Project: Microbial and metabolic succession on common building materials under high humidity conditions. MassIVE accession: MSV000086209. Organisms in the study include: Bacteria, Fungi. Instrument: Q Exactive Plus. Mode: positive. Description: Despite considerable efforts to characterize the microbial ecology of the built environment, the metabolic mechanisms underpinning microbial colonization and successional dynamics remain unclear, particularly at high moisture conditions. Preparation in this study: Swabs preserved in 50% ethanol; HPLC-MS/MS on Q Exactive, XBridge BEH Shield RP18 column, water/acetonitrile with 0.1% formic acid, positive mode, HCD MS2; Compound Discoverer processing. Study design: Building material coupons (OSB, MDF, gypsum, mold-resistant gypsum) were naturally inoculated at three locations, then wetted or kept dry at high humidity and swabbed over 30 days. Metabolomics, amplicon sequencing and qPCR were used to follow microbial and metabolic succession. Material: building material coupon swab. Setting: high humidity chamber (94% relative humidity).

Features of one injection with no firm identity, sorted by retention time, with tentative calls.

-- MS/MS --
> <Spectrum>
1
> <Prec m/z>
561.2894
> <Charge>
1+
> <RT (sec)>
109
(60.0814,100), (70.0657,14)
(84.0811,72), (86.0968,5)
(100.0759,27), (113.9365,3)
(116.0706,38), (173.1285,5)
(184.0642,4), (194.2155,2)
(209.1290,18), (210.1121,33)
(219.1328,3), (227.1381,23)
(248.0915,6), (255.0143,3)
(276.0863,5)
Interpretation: Best ion formula, uncertain: C28H41N4O8+. This ion alone may not settle the call. (p = 0.66).
Assigned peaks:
- m/z 276.0863 C14H14NO5+
- m/z 248.0915 C13H14NO4+
- m/z 227.1381 C11H19N2O3+
- m/z 210.1121 C11H16NO3+
- m/z 209.1290 C11H17N2O2+
- m/z 173.1285 C8H17N2O2+
- m/z 116.0706 C5H10NO2+
- m/z 100.0759 C5H10NO+
- m/z 86.0968 C5H12N+
- m/z 84.0811 C5H10N+
- m/z 70.0657 C4H8N+
- m/z 60.0814 C3H10N+

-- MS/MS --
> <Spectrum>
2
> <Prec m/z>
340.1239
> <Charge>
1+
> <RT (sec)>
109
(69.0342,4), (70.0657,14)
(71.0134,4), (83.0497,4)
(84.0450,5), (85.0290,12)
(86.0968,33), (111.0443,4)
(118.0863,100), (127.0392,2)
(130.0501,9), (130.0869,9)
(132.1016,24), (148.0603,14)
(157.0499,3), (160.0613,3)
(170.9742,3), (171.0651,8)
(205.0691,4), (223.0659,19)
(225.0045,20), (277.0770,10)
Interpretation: Best ion formula, uncertain: C12H22NO10+. A better scan would help confirm this. (p = 0.60).
Assigned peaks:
- m/z 171.0651 C8H11O4+
- m/z 111.0443 C6H7O2+
- m/z 85.0290 C4H5O2+
- m/z 71.0134 C3H3O2+
- m/z 69.0342 C4H5O+

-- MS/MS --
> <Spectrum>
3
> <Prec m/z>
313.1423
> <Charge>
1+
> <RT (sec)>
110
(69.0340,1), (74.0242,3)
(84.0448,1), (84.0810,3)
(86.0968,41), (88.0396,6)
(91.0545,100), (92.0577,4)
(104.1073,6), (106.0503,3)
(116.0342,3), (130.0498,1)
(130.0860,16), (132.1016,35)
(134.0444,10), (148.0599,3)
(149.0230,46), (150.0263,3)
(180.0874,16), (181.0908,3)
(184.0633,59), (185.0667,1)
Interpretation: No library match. No formula scored well. Low-mass fragments fit 104.1073 C5H14NO+, 91.0545 C7H7+, 88.0396 C3H6NO2+, 86.0968 C5H12N+.

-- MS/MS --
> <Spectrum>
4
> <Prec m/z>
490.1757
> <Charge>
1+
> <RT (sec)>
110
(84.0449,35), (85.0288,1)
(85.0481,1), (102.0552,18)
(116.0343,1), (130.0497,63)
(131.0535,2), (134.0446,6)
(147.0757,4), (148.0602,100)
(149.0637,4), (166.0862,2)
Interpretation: Probably not a sample metabolite as such: magnesium adduct ion, MgC17H30N4O11+. (p = 0.56)

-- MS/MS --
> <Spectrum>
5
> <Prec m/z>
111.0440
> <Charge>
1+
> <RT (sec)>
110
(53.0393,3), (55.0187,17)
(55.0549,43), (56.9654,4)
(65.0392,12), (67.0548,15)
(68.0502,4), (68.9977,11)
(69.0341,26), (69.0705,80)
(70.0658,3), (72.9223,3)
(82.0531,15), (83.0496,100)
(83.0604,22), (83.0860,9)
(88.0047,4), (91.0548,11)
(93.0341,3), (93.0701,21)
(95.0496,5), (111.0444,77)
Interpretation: Ion C6H7O2+, likely [M+H]+ of C6H6O2; structure open. (p = 0.83).
Assigned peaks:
- m/z 111.0444 C6H7O2+ precursor
- m/z 83.0496 C5H7O+ loss of CO
- m/z 69.0341 C4H5O+ loss of C2H2O
- m/z 68.9977 C3HO2+ loss of C3H6
- m/z 67.0548 C5H7+ loss of CO2
- m/z 65.0392 C5H5+ loss of CH2O2
- m/z 55.0549 C4H7+ loss of C2O2
- m/z 55.0187 C3H3O+ loss of C3H4O
Candidates, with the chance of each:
- Hydroquinone, Oc1ccc(O)cc1 as [M+H]+ (0.14)
- 6-hydroxyhex-4-ynoic acid, O=C(O)CCC#CCO as [M+H-H2O]+ (0.04)
- not listed (0.82)

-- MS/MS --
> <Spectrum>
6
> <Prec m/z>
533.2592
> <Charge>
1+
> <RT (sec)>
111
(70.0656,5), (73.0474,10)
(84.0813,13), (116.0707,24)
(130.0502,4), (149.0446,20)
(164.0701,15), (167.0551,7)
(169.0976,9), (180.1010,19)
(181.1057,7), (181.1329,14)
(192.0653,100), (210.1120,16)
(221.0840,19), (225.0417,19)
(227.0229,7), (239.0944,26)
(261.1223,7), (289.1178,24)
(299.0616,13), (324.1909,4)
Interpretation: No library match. No formula scored well. Low-mass fragments fit 149.0446 C5H9O5+, 116.0707 C5H10NO2+, 84.0813 C5H10N+.

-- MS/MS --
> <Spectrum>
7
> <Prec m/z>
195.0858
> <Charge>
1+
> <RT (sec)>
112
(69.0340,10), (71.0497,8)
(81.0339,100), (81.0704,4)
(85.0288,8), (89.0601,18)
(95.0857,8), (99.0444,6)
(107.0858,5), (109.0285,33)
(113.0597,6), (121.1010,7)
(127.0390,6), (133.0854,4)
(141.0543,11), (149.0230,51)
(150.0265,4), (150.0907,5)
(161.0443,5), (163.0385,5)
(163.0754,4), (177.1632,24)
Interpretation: [M+H]+ of C7H14O6; a weak lead is Quebrachitol, COC1C(O)C(O)C(O)C(O)C1O or something close to it. (p = 0.60).
Assigned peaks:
- m/z 161.0443 C6H9O5+ loss of CH6O
- m/z 141.0543 C7H9O3+ loss of 3 H2O
- m/z 133.0854 C6H13O3+ loss of CH2O3
- m/z 127.0390 C6H7O3+ loss of CH8O3
- m/z 113.0597 C6H9O2+ loss of CH6O4
- m/z 109.0285 C6H5O2+ loss of CH10O4
- m/z 99.0444 C5H7O2+ loss of C2H8O4
- m/z 89.0601 C4H9O2+
- m/z 85.0288 C4H5O2+
- m/z 81.0339 C5H5O+
- m/z 71.0497 C4H7O+
- m/z 69.0340 C4H5O+
Candidates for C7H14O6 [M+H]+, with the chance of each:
- Quebrachitol, COC1C(O)C(O)C(O)C(O)C1O (0.26)
- not listed (0.74)

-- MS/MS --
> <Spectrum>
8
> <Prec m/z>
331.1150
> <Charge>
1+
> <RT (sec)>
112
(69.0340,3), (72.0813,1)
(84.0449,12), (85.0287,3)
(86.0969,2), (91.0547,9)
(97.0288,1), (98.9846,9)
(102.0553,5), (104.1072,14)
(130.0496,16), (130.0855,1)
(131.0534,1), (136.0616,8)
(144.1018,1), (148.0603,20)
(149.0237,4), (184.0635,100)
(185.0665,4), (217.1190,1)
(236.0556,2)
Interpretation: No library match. No formula scored well. Low-mass fragments fit 136.0616 C5H6N5+, 130.0496 C5H8NO3+, 104.1072 C5H14NO+, 91.0547 C7H7+, 84.0449 C4H6NO+.

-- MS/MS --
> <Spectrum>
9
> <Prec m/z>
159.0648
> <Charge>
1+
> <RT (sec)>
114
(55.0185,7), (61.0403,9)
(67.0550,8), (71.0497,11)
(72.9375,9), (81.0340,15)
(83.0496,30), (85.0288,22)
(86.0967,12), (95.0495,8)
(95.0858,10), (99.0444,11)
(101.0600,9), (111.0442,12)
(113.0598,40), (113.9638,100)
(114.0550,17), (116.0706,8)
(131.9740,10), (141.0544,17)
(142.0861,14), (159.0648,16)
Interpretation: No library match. No formula scored well. Neutral losses: H2O to 141.0544, CH2O2 to 113.0598, C2H4O2 to 99.0444. Low-mass fragments fit 141.0544 C7H9O3+, 114.0550 C5H8NO2+, 113.0598 C6H9O2+, 111.0442 C6H7O2+, 101.0600 C5H9O2+, 99.0444 C5H7O2+, 95.0495 C6H7O+, 85.0288 C4H5O2+, 83.0496 C5H7O+, 81.0340 C5H5O+, 71.0497 C4H7O+, 67.0550 C5H7+, 55.0185 C3H3O+.

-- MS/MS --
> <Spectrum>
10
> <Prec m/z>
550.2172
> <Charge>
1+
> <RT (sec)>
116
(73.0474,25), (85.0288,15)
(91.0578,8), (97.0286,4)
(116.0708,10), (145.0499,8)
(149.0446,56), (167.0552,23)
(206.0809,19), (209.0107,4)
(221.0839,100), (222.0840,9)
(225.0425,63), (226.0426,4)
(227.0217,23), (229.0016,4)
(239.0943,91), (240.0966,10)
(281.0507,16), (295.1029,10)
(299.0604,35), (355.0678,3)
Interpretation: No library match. No formula scored well. Low-mass fragments fit 149.0446 C5H9O5+, 116.0708 C5H10NO2+, 85.0288 C4H5O2+.

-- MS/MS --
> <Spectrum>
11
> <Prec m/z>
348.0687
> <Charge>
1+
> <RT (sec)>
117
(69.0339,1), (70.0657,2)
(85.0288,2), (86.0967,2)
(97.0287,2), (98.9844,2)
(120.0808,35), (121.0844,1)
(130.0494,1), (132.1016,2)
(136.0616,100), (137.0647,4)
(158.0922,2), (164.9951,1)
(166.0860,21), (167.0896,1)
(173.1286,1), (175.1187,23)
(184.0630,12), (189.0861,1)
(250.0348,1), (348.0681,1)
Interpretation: [M+H]+ of C10H14N5O7P; probably 3'-AMP, Nc1ncnc2c1ncn2C1OC(CO)C(OP(=O)(O)O)C1O or a near isomer. Class: Purine nucleotides. (p = 0.75).
Assigned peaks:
- m/z 348.0681 C10H15N5O7P+ precursor
- m/z 136.0616 C5H6N5+
- m/z 120.0808 C8H10N+
Candidates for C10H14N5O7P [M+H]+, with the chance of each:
- 2'-Adenylic acid, Nc1ncnc2c1ncn2C1OC(CO)C(O)C1OP(=O)(O)O (0.30)
- 3'-AMP, Nc1ncnc2c1ncn2C1OC(CO)C(OP(=O)(O)O)C1O (0.11)
- Nc1ncnc2c1ncn2C1OC(CO)C(O)(P(=O)(O)O)C1O (0.06)
- Nc1ncnc2c1ncn2C1OC(CO)C2OP(O)(O)(O)OC21 (0.04)
- Nc1ncnc2c1ncn2C1(P(=O)(O)O)OC(CO)C(O)C1O (0.04)
- not listed (0.45)

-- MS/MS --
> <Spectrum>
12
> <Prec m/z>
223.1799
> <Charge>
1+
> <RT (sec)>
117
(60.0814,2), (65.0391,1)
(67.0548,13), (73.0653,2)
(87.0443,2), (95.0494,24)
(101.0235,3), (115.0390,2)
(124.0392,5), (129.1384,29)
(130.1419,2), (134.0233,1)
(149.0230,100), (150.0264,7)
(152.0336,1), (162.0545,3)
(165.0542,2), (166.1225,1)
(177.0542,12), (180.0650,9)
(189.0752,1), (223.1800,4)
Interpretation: The ion is C13H23N2O+. A better scan would help confirm this. Some main peaks are unassigned, so the spectrum may be mixed.

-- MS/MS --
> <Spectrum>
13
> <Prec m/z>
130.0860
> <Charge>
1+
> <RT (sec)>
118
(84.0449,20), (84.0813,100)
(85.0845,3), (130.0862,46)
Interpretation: Tentatively Pipecolic acid, O=C(O)C1CCCCN1 (C6H11NO2, [M+H]+). (p = 0.70).
Assigned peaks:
- m/z 130.0862 C6H12NO2+ precursor
- m/z 84.0813 C5H10N+ loss of CH2O2
- m/z 84.0449 C4H6NO+ loss of C2H6O
Candidates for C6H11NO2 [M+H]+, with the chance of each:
- Pipecolic acid, O=C(O)C1CCCCN1 (0.70)
- not listed (0.30)

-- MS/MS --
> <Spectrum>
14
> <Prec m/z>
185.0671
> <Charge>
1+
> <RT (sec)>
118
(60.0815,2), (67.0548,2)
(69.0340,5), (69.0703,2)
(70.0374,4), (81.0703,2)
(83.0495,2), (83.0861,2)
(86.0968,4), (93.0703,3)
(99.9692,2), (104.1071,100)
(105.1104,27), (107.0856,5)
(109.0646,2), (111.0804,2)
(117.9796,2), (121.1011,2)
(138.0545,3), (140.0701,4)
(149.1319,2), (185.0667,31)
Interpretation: Likely choline sulfate, C[N+](C)(C)CCOS(=O)(=O)[O-] (C5H13NO4S, [M+H]+). What was isolated is the M+1 isotope of that ion. (p = 0.73)

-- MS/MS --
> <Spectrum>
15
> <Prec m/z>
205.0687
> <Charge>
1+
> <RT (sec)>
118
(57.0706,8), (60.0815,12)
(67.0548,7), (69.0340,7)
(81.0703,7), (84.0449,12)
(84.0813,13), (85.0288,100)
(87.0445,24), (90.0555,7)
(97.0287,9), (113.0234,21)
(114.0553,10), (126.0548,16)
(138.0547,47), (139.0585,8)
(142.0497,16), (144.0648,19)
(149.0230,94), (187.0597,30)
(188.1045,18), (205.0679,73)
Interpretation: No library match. No formula scored well. Neutral losses: H2O to 187.0597. Low-mass fragments fit 144.0648 C6H10NO3+, 142.0497 C6H8NO3+, 138.0547 C7H8NO2+, 126.0548 C6H8NO2+, 114.0553 C5H8NO2+, 84.0813 C5H10N+, 84.0449 C4H6NO+, 81.0703 C6H9+, 69.0340 C4H5O+, 67.0548 C5H7+.

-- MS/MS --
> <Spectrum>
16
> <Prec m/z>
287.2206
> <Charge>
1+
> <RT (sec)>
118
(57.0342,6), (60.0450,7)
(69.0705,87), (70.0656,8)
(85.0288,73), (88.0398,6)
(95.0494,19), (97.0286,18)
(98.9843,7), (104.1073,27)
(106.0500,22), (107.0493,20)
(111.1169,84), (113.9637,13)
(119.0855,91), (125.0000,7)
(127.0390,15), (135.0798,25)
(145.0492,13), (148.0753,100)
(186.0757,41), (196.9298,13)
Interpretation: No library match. No formula scored well. Low-mass fragments fit 111.1169 C8H15+, 85.0288 C4H5O2+, 70.0656 C4H8N+, 69.0705 C5H9+, 60.0450 C2H6NO+, 57.0342 C3H5O+.

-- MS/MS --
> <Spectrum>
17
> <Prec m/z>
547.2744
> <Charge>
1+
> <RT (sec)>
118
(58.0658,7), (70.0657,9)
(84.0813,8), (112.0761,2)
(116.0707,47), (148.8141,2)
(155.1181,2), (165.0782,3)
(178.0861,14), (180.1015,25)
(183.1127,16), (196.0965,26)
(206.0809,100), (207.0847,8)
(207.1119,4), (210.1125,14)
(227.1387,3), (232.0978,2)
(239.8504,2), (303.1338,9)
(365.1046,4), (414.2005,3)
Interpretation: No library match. No formula scored well. Low-mass fragments fit 116.0707 C5H10NO2+, 84.0813 C5H10N+, 70.0657 C4H8N+, 58.0658 C3H8N+.

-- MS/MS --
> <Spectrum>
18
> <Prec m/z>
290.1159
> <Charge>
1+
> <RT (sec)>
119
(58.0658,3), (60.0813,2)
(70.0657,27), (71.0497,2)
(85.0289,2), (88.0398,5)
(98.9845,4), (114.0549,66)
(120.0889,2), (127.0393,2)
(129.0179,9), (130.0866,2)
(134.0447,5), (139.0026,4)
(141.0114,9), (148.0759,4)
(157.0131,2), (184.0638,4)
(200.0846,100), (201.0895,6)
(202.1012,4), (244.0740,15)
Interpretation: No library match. Candidate ion formulas, none certain: C11H20N3O4S+ (score 0.65, explains 94%). If right, neutral C11H19N3O4S, [M+H]+. If C11H20N3O4S+: fragment formulas: 244.0740 C9H14N3O3S+, 202.1012 C8H16N3OS+, 200.0846 C8H14N3OS+, 148.0759 C9H10NO+, 141.0114 C5H5N2OS+, 134.0447 C4H8NO4+, 129.0179 C5H5O4+, 114.0549 C5H8NO2+, 88.0398 C3H6NO2+, 70.0657 C4H8N+. Neutral losses: C2H6O to 244.0740.

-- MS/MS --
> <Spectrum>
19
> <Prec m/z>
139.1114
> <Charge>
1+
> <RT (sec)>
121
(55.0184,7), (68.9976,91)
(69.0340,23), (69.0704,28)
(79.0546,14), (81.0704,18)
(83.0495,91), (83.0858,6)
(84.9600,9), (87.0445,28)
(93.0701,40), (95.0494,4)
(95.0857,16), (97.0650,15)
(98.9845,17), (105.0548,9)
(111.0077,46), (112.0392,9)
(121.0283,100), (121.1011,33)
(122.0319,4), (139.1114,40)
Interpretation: Ion C9H15O+, likely [M+H]+ of C9H14O; structure open.

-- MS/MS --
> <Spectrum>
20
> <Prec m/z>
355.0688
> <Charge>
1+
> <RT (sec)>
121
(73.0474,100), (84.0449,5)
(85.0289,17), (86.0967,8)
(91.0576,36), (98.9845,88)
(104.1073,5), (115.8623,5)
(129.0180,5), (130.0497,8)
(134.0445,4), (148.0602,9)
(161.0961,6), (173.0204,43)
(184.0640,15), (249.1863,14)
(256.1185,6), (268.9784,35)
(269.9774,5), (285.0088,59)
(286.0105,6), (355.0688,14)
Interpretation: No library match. No formula scored well. Low-mass fragments fit 130.0497 C5H8NO3+, 86.0967 C5H12N+, 85.0289 C4H5O2+.

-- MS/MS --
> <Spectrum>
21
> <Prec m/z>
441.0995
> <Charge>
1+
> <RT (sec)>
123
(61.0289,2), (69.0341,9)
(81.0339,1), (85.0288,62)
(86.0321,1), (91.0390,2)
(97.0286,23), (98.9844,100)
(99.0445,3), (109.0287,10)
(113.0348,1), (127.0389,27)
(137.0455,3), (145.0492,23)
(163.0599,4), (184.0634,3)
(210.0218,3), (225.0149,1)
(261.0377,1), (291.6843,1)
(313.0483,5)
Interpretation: Ion C12H26O15P+, likely [M+H]+ of C12H25O15P; structure open. (p = 0.86).
Assigned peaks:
- m/z 163.0599 C6H11O5+
- m/z 145.0492 C6H9O4+
- m/z 127.0389 C6H7O3+
- m/z 109.0287 C6H5O2+
- m/z 98.9844 H4O4P+
- m/z 97.0286 C5H5O2+
- m/z 85.0288 C4H5O2+
- m/z 69.0341 C4H5O+

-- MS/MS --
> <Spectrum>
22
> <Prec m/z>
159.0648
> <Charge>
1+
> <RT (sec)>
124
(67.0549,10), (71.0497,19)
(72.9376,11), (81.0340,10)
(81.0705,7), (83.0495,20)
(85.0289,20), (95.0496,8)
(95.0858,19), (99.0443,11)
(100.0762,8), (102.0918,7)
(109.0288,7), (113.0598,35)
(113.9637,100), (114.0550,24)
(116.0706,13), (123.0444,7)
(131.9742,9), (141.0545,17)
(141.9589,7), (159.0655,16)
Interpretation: Ion C7H11O4+, likely [M+H]+ of C7H10O4; structure open.
